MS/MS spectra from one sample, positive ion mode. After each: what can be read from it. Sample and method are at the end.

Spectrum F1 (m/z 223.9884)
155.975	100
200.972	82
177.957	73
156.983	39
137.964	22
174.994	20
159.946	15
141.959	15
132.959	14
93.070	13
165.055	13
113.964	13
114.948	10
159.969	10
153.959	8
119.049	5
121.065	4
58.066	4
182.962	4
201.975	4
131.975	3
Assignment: Reads as inorganic or metal-containing ion. (p = 0.80). RT 1166 s.

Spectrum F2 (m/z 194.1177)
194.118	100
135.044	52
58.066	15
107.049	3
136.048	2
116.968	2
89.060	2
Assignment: [M]+ of C11H16NO2; best candidate, uncertain: (4-carboxyphenyl)methyl-trimethylazanium, C[N+](C)(C)Cc1ccc(C(=O)O)cc1. (p = 0.58). RT 1163 s.
Ranked candidates for C11H16NO2 [M]+: (4-carboxyphenyl)methyl-trimethylazanium, C[N+](C)(C)Cc1ccc(C(=O)O)cc1 0.58 | (3-carboxyphenyl)methyl-trimethylazanium, C[N+](C)(C)Cc1cccc(C(=O)O)c1 0.06 | none of these 0.36

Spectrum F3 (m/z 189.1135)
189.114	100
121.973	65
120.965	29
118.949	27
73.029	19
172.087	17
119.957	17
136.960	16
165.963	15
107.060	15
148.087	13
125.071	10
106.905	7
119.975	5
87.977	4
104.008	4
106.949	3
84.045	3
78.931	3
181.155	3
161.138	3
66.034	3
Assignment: Reads as inorganic or metal-containing ion. This scan alone may not settle the call. (p = 0.78). RT 1168 s.

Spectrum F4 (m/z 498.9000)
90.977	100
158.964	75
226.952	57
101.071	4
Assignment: Probably not a sample metabolite as such: salt cluster ion, C7H3O10F6Na6+. (p = 0.96). RT 1169 s.

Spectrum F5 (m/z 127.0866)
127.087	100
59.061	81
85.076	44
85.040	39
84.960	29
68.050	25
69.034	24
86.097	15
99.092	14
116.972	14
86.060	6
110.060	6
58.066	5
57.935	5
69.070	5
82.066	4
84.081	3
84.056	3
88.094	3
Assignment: Ion C6H11N2O+, likely [M+H]+ of C6H10N2O; structure open. (p = 0.88). RT 1161 s.
Ranked candidates for C6H10N2O [M+H]+: 2,4-dimethyl-4,5-dihydro-1H-pyrimidin-6-one, CC1=NC(C)CC(=O)N1 0.43 | 2-methyl-1,4,5,6-tetrahydro-1,3-diazepin-7-one, CC1=NCCCC(=O)N1 0.05 | CC=CC(=O)NC(C)=N (in silico) 0.03 | none of these 0.49

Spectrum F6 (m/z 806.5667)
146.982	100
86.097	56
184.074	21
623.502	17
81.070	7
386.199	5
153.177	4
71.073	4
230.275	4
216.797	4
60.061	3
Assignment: Tentative composition C44H82NNaO8P+. Likely class: Glycerophospholipids. (p = 0.60). RT 1162 s.

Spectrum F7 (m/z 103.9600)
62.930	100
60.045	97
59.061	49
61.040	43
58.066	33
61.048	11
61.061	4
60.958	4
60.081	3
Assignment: No confident match or formula. RT 1166 s.

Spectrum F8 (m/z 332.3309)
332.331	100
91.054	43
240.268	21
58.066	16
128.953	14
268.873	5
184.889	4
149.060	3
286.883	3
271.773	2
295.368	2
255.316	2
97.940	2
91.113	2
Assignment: Likely Benzyl-dimethyl-tetradecylammonium, CCCCCCCCCCCCCC[N+](C)(C)Cc1ccccc1 or a close isomer (C23H42N, [M]+). Likely class: Benzene and substituted derivatives. This scan alone may not settle the call. (p = 0.90). RT 1169 s.
Ranked candidates for C23H42N [M]+: Benzyl-dimethyl-tetradecylammonium, CCCCCCCCCCCCCC[N+](C)(C)Cc1ccccc1 0.90 | none of these 0.10

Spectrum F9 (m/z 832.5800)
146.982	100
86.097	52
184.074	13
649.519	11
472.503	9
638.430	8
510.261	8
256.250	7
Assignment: Tentative composition C48H83NO8P+. This scan alone may not settle the call. Much of the strong signal is not assigned to this ion. RT 1172 s.

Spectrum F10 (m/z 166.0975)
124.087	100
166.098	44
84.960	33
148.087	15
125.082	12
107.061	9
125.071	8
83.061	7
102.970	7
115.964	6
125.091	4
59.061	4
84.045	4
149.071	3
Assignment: Ion C8H12N3O+, likely [M+H]+ of C8H11N3O; structure open. (p = 0.86). RT 1167 s.
Ranked candidates for C8H11N3O [M+H]+: N-(2,4-diaminophenyl)acetamide, CC(=O)Nc1ccc(N)cc1N 0.08 | CC(=O)Nc1cnc(C)nc1C (in silico) 0.05 | N-(2,5-dimethylpyrimidin-4-yl)acetamide, CC(=O)Nc1nc(C)ncc1C (in silico) 0.03 | none of these 0.84

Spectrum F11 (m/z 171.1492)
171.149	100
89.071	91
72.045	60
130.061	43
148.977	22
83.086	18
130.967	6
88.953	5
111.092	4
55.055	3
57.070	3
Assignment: Likely 3-Cyclohexyl-1,1-dimethylurea, CN(C)C(=O)NC1CCCCC1 (C9H18N2O, [M+H]+). (p = 0.74). RT 1161 s.
Ranked candidates for C9H18N2O [M+H]+: 3-Cyclohexyl-1,1-dimethylurea, CN(C)C(=O)NC1CCCCC1 0.74 | none of these 0.26

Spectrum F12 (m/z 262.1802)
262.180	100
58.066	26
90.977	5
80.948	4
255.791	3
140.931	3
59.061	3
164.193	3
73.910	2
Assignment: Tentative composition C16H24NO2+. (p = 0.53). RT 1170 s.
Ranked candidates: Axomadol, COc1cccc(C2(O)CC(O)CCC2CN(C)C)c1 as [M+H-H2O]+ 0.13 | ethyl 1,1-dimethyl-4-phenylpiperidin-1-ium-4-carboxylate, CCOC(=O)C1(c2ccccc2)CC[N+](C)(C)CC1 as [M]+ 0.03 | none of these 0.84

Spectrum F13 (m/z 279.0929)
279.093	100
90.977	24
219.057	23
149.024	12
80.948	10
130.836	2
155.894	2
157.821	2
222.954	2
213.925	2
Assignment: Tentative composition C18H16OP+. RT 1171 s.

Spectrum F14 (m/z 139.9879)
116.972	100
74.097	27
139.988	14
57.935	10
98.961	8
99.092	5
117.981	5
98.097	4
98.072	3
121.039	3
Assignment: Probably not a sample metabolite as such: nickel adduct ion, NiC4H6N2+. (p = 0.60). RT 1164 s.

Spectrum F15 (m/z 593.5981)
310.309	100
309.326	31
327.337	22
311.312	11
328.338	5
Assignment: Likely CCCCCCCCCCCCCCCCCC(=O)NCCNC(=O)CCCCCCCCCCCCCCCCC or a close isomer (C38H76N2O2, [M+H]+). (p = 0.75). RT 1165 s.
Ranked candidates for C38H76N2O2 [M+H]+: CCCCCCCCCCCCCCCCCC(=O)NCCNC(=O)CCCCCCCCCCCCCCCCC 0.75 | none of these 0.25

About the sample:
Instrument: Q-Exactive plus
Run type: blank
Data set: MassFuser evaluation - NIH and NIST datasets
